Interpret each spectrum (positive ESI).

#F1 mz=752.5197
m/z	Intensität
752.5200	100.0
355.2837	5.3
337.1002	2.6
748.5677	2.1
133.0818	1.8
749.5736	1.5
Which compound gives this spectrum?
Best ion formula, uncertain: C42H75NO8P+. A better scan would help confirm this. RT = 7.5 min

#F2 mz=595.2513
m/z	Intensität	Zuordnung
595.2520	100.0	C31H40NaO10+ precursor
375.1407	34.0	C18H24NaO7+
473.2137	21.3
261.1113	9.5	C15H17O4+
376.1436	8.5
325.1963	6.2	C16H30NaO5+
311.2547	5.4
243.0962	4.5
474.2218	4.3
593.3510	4.3
381.3668	3.9
377.1369	3.7	C23H21O5+
233.0204	3.6
253.2501	3.5
83.1062	3.1
337.2389	3.1
307.0926	3.0	C17H16NaO4+
170.1247	3.0
239.1849	3.0
301.2574	3.0
592.8991	3.0
177.1653	2.9
109.1009	2.9	C8H13+
262.9976	2.9
445.2263	2.8
257.1289	2.7
355.2803	2.6
524.7172	2.6
123.1162	2.5	C9H15+
253.0146	2.5	C5H10NaO10+
311.2140	2.4
383.2501	2.4
356.2031	2.3
337.1019	2.3	C18H18NaO5+
214.1083	2.3
291.1571	2.3
Which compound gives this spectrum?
Best ion formula, uncertain: C31H40NaO10+. A better scan would help confirm this. Confidence 0.77. RT = 7.9 min

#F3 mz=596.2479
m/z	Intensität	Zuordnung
149.0589	100.0	C9H9O2+
163.0747	81.6	C10H11O2+
105.0334	34.7	C7H5O+
150.0625	10.3
193.0842	7.7
164.0792	7.0
399.1413	5.0	C22H23O7+
106.0372	4.4
381.0885	3.7
133.0852	3.4
593.3765	2.9
89.0589	2.7
233.0743	2.0
194.0885	2.0
338.0973	1.9
479.1528	1.6
365.1346	1.5
594.5146	1.4
163.1100	1.3
95.0899	1.2
400.1502	1.2
149.0987	1.2
177.0704	1.2
497.3391	1.1
161.0617	1.1
281.1348	1.1
330.3271	1.1
137.0953	1.1
177.1100	1.1
153.1240	1.1
355.2820	1.1
346.2441	1.0
161.1343	1.0
227.9400	1.0
What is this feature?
Ion C32H38NO10+, likely [M+NH4]+ of C32H34O10; structure open. Confidence 0.89. RT = 7.5 min

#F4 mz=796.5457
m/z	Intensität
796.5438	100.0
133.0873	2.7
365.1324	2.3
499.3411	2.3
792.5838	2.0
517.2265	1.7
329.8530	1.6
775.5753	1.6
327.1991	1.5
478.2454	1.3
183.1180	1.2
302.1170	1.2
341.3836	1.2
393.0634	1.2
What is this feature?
Best ion formula, uncertain: C44H79NO9P+. A better scan would help confirm this. RT = 7.5 min

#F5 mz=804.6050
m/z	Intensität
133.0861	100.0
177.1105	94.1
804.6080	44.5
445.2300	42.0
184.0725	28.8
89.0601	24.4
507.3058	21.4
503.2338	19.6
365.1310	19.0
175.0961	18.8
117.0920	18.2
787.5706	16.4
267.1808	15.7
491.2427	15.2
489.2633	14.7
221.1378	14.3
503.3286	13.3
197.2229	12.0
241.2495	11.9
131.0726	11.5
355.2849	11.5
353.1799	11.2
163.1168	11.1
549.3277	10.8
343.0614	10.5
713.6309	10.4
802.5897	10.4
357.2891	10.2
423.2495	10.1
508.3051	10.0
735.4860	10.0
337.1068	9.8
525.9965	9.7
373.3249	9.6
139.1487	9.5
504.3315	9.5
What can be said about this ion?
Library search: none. Formula: undetermined. Small ions: 133.0861 C6H13O3+, 89.0601 C4H9O2+. RT = 7.9 min

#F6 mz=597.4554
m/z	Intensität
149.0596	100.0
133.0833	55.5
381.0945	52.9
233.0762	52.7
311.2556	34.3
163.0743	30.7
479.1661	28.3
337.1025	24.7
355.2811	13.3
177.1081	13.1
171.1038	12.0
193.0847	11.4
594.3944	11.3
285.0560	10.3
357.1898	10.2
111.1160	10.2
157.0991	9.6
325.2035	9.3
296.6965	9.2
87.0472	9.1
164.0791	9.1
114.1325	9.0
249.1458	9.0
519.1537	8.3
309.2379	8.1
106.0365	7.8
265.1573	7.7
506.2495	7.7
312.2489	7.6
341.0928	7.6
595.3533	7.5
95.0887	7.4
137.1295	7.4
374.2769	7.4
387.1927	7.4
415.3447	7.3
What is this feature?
Best ion formula, uncertain: C31H65O10+. A better scan would help confirm this. Some main peaks are unassigned, so the spectrum may be mixed. RT = 7.6 min

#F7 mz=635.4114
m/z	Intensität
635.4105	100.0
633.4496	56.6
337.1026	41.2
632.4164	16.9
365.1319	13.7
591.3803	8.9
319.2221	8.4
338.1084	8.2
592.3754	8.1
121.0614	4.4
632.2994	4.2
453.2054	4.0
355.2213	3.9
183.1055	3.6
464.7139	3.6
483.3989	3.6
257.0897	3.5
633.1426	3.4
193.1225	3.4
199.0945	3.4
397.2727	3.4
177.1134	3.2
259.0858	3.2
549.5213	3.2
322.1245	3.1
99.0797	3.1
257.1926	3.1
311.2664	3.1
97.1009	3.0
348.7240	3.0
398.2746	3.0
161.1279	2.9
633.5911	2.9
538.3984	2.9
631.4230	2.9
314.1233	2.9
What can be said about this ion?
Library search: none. Formula: undetermined. Small ions: 161.1279 C7H17N2O2+, 97.1009 C7H13+. RT = 7.7 min

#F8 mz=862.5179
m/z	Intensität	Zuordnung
445.2307	100.0	C21H35NO9+•
423.2488	56.4	C20H40O7P+
367.1878	12.9
424.2519	12.5
237.0519	12.5	C8H14O6P+
293.1123	10.8
180.9888	10.6	C4H6O6P+
349.1770	7.9
311.1233	6.4	C12H24O7P+
199.0002	4.8	C4H8O7P+
389.1667	3.3
446.2347	2.9
255.0622	2.1
368.1896	1.9
294.1171	1.8
350.1811	1.8
312.1279	1.6
238.0544	1.2
425.2549	1.2
Best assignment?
[2M+NH4]+ of C20H39O7P; best candidate, uncertain: dibutyl 2-dibutoxyphosphorylbutanedioate, CCCCOC(=O)CC(C(=O)OCCCC)P(=O)(OCCCC)OCCCC. This ion alone may not settle the call. Confidence 0.61. RT = 7.8 min

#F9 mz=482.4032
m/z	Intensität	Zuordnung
133.0853	100.0
89.0595	39.6
177.1121	36.5
283.1762	34.5
465.3757	25.3	C25H53O7+ (loss of NH3)
219.0036	19.0
195.1227	16.4	C8H19O5+
239.1500	14.3
136.9959	10.3
284.1797	10.1
191.0103	10.0
111.1152	9.7
359.1667	7.8
183.2061	7.3
141.1599	6.1
117.0919	5.9
359.1930	5.9
421.3475	4.8
151.0977	4.7
356.2231	4.0
358.2304	3.9
199.0003	3.8
341.2917	3.8
216.9071	3.8
265.0789	3.8
134.0880	3.5
172.9971	3.5
198.8916	3.4
269.0568	3.4
268.1601	3.4
221.0864	3.4
291.1960	3.4
111.0418	3.2
121.0981	3.2
243.8418	3.2
315.2844	3.2
Annotation?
Ion C25H56NO7+, likely [M+NH4]+ of C25H52O7; structure open. Class: Organooxygen compounds. A better scan would help confirm this. Confidence 0.87. RT = 7.8 min.
Possible structures for C25H52O7 [M+NH4]+ (probability): CCCCCCCCCCCCCOCCOCCOCCOCCOCCOCCO 0.25; CCCCCCCCCCCC(C)OCCOCCOCCOCCOCCOCCO (in silico) 0.05; none of these 0.70

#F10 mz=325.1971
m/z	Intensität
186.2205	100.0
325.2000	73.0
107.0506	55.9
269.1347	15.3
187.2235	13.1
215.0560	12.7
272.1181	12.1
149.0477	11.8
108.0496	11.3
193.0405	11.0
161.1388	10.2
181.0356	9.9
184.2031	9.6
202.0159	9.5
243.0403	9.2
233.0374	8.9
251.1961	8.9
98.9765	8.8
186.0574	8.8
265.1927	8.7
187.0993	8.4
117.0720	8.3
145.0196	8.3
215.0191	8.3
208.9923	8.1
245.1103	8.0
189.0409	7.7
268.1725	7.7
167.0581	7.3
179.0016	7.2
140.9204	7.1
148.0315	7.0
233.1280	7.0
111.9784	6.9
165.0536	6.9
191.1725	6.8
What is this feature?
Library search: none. Formula: undetermined. Precursor loses C4H8 to 269.1347. Small ions: 161.1388 C6H17N4O+. RT = 7.8 min

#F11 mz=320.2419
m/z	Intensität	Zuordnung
89.0229	100.0	C3H5O3+
145.0849	27.2	C7H13O3+
165.0063	16.4
90.0240	14.7
155.0679	11.7
105.0345	9.6
149.0516	9.6
99.0059	7.5
274.1826	6.9
207.0520	6.8
129.0226	6.5
119.0016	6.1
219.1774	5.7
118.0897	5.3
225.0594	5.3
259.0849	5.3
190.0482	4.9
263.1618	4.9
205.0716	4.8
251.0903	4.7
286.0927	4.6
150.0617	4.4
93.0634	4.2
275.2125	4.2
234.0676	4.1
295.1011	4.1
193.0352	4.0
277.0922	3.9
199.0433	3.8
248.0583	3.8
318.3096	3.8
202.0593	3.6
185.0461	3.4
216.0258	3.3
100.0124	3.2
Identity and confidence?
Best ion formula, uncertain: C16H34NO5+. Confidence 0.81. RT = 7.8 min

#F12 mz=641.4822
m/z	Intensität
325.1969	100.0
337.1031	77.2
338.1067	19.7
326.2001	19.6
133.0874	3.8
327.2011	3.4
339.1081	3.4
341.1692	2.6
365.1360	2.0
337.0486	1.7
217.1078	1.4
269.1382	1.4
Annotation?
Composition C33H69O11+; not identified further. A better scan would help confirm this. RT = 7.7 min

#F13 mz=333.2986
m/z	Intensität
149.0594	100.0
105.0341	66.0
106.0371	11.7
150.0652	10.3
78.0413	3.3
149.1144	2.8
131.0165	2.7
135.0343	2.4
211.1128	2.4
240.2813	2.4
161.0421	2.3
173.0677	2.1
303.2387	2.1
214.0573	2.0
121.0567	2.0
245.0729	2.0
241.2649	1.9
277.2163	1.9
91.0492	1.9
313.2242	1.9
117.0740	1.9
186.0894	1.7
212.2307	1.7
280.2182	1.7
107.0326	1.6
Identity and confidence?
Best ion formula, uncertain: C19H41O4+. A better scan would help confirm this. RT = 7.6 min

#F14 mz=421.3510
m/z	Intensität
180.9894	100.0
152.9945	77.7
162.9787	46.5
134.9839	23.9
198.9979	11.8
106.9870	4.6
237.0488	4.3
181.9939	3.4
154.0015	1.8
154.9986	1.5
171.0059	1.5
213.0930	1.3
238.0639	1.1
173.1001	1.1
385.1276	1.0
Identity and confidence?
Best ion formula, uncertain: C23H49O6+. This ion alone may not settle the call. Some main peaks are unassigned, so the spectrum may be mixed. RT = 7.7 min

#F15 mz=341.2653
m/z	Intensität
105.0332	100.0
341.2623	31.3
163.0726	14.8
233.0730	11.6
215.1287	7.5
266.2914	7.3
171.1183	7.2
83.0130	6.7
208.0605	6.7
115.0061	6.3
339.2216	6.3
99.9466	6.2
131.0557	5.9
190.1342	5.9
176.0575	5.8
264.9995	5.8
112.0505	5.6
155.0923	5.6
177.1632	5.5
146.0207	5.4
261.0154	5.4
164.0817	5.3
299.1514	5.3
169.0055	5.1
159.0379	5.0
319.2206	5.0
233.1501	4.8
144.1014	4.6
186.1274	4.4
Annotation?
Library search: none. Formula: undetermined. Small ions: 155.0923 C6H11N4O+, 83.0130 C4H3O2+. RT = 7.7 min

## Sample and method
Sample origin: Homo sapiens
MS platform: maXis
Study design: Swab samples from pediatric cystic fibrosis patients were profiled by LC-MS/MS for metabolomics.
Method: maXis LC-MS/MS
Clinical group: pediatric cystic fibrosis
Study: Pediatric CF samples
